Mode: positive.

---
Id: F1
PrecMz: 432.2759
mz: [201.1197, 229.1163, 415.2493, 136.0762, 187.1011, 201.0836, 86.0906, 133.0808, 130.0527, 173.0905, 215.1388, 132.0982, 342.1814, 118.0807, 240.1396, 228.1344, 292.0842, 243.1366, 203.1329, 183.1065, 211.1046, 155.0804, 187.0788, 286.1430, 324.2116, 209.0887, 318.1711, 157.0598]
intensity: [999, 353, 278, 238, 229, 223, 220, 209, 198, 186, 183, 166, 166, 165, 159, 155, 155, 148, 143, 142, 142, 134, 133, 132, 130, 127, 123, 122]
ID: Neutral losses: NH3 to 415.2493. Low-mass fragments fit 157.0598 C6H9N2O3+. Formula: undetermined. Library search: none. It comes off at 174 s.

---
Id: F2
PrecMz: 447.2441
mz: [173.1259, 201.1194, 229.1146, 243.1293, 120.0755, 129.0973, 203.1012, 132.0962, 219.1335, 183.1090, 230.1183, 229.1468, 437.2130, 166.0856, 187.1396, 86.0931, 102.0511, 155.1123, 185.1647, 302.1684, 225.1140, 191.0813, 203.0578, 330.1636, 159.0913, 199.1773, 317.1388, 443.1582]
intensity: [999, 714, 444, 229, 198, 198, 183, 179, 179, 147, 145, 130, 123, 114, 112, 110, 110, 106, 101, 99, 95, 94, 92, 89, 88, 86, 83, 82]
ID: Best ion formula, uncertain: C19H35N4O8+. It comes off at 185 s.

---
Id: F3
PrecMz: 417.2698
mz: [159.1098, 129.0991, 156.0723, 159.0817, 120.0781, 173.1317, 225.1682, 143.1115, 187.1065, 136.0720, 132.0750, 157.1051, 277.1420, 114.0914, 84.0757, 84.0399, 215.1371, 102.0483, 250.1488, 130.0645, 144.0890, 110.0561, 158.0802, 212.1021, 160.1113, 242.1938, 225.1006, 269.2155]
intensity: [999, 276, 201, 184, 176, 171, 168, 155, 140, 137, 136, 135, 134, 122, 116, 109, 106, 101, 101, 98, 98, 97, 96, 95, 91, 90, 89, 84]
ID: Low-mass fragments fit 173.1317 C13H17+, 130.0645 C9H8N+, 114.0914 C6H12NO+. Formula: undetermined. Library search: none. It comes off at 197 s.

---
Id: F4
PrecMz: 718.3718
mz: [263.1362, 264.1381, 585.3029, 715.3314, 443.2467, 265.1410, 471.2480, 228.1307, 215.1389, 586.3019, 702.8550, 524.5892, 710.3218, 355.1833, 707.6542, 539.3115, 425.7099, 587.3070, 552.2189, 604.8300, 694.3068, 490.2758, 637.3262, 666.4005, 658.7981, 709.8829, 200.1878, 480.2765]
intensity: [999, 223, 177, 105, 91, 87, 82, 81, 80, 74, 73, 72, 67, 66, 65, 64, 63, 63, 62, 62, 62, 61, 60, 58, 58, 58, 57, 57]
ion: [null, null, null, null, null, null, "C26H35N2O6+", "C5H18N5O5+", "C10H19N2O3+", null, null, null, null, null, null, null, null, "C30H43N4O8+", null, null, null, null, null, null, null, null, null, "C18H38N7O8+"]
ID: Best ion formula, uncertain: C34H52N7O10+. This scan alone may not settle the call. It comes off at 242 s.

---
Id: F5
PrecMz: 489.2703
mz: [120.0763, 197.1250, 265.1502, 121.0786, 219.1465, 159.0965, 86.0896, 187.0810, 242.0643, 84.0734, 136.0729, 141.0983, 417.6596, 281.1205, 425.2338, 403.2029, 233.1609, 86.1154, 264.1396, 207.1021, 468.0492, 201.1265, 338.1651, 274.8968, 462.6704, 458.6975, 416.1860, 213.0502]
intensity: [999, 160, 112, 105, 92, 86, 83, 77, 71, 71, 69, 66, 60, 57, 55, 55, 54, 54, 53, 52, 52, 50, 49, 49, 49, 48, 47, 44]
ion: ["C3H10N3O2+", null, "C9H21N4O5+", null, null, null, null, null, null, null, null, null, null, null, null, null, "C9H21N4O3+", null, null, "C12H15O3+", null, "C14H17O+", null, null, null, null, null, "C8H9N2O5+"]
ID: Best ion formula, uncertain: C25H37N4O6+. It comes off at 257 s.

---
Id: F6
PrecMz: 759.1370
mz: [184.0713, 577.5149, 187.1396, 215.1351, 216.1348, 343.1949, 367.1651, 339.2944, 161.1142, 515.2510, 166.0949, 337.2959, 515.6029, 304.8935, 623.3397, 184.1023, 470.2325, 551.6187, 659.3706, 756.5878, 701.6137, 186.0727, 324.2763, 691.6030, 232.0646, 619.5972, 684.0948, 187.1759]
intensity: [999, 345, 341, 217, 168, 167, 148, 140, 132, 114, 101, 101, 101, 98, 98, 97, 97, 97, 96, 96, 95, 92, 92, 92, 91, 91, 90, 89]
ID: Formula: undetermined. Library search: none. It comes off at 378 s.

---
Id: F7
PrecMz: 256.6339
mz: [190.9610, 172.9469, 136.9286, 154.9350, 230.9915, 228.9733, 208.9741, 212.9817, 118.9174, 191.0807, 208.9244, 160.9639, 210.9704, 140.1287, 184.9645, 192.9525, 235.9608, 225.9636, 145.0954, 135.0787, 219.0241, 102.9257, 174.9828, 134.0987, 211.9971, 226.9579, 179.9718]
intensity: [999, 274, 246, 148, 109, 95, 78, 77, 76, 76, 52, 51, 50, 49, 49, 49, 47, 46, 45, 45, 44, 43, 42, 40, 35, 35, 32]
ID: Reads as inorganic or metal-containing ion. It comes off at 411 s.

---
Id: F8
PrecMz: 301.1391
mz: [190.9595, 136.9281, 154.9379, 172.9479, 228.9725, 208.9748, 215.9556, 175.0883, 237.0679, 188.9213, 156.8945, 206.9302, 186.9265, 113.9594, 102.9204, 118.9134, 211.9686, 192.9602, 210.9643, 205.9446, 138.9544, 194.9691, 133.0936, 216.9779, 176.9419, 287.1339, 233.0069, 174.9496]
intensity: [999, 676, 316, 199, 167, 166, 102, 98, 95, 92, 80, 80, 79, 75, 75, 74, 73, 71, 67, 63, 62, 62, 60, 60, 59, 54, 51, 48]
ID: Best ion formula, uncertain: C16H22NaO4+. This ion alone may not settle the call. Much of the strong signal is not assigned to this ion. It comes off at 439 s.

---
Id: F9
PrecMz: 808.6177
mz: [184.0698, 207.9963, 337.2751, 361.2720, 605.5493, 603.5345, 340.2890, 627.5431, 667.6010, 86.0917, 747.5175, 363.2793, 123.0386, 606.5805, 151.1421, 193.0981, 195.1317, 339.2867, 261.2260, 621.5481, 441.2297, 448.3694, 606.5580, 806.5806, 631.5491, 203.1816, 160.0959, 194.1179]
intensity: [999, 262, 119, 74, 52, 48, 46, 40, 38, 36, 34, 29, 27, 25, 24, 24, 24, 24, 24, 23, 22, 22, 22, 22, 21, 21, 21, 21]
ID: Best ion formula, uncertain: C47H87NO7P+. It comes off at 487 s.

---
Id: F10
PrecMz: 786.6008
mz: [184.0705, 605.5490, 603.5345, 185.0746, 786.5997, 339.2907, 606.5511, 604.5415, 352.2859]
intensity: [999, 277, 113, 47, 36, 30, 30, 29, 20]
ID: The ion is C44H85NO8P+. This scan alone may not settle the call. It comes off at 521 s.

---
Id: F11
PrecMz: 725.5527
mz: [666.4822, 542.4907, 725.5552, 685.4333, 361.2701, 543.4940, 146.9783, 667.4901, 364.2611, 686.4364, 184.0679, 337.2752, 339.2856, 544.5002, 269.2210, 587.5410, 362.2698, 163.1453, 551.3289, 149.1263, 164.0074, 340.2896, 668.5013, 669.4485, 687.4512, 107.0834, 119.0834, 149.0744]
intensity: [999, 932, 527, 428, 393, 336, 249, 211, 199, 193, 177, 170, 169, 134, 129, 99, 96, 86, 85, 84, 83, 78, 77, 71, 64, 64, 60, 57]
ion: ["C36H70NNaO6P+ (loss of C3H9N)", null, "C39H79N2NaO6P+ precursor", null, null, null, null, null, null, null, null, null, "C19H40NaO3+", null, "C15H29N2O2+", null, null, null, null, null, "C2H8NNaO4P+", null, null, null, null, null, null, null]
ID: Tentatively the lipid SM 34:1;O2 (C39H79N2O6P, [M+Na]+). It comes off at 540 s.

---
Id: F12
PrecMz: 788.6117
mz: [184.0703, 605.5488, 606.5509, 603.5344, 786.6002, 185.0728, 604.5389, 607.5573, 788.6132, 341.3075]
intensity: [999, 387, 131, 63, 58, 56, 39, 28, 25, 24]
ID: The ion is C44H87NO8P+. It comes off at 544 s.

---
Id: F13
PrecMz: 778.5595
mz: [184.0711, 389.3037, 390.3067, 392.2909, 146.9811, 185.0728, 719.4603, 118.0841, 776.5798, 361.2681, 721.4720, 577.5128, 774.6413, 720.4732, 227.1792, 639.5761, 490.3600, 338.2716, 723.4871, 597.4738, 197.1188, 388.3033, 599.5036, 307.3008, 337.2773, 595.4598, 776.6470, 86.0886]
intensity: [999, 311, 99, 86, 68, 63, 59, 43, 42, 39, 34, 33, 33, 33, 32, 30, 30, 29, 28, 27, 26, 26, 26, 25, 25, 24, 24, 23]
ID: Best ion formula, uncertain: C41H81NO10P+. This spectrum alone may not be enough to confirm it. It comes off at 569 s.

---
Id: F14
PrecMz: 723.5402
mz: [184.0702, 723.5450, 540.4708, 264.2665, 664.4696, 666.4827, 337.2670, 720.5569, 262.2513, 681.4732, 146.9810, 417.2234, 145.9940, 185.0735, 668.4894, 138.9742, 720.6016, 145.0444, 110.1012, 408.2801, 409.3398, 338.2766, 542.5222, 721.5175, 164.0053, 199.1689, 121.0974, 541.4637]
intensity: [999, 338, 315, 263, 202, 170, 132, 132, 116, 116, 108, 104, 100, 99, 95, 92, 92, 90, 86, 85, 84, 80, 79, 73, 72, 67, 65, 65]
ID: Best ion formula, uncertain: C39H77N2NaO6P+. It comes off at 663 s.

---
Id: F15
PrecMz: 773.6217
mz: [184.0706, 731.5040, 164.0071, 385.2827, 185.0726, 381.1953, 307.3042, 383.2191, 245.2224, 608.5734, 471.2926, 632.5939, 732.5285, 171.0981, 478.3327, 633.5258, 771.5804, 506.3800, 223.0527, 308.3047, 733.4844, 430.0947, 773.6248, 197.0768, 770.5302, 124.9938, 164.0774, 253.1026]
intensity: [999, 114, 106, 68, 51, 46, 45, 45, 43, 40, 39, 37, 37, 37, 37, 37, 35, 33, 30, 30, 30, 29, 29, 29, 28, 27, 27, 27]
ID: Best ion formula, uncertain: C44H87NO7P+. What was isolated is the M+1 isotope of that ion. It comes off at 668 s.

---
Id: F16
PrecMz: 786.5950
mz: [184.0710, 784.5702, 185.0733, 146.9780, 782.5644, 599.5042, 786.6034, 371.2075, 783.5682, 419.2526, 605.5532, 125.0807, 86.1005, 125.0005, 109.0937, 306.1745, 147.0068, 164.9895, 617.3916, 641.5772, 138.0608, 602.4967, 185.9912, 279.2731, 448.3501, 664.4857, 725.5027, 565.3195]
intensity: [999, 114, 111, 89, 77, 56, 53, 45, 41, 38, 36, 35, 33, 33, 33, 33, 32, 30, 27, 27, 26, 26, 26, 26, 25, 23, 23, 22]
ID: Best ion formula, uncertain: C44H85NO8P+. This scan alone may not settle the call. It comes off at 723 s.

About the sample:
Organism: Homo sapiens
Acquired on: maXis
Material: sputum
Extract: ethyl acetate and methanol
Clinical group: cystic fibrosis
Method: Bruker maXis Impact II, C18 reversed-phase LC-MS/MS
Dataset: Longitudinal CF Sputum Samples
Keywords: Cystic Fibrosis
Accession: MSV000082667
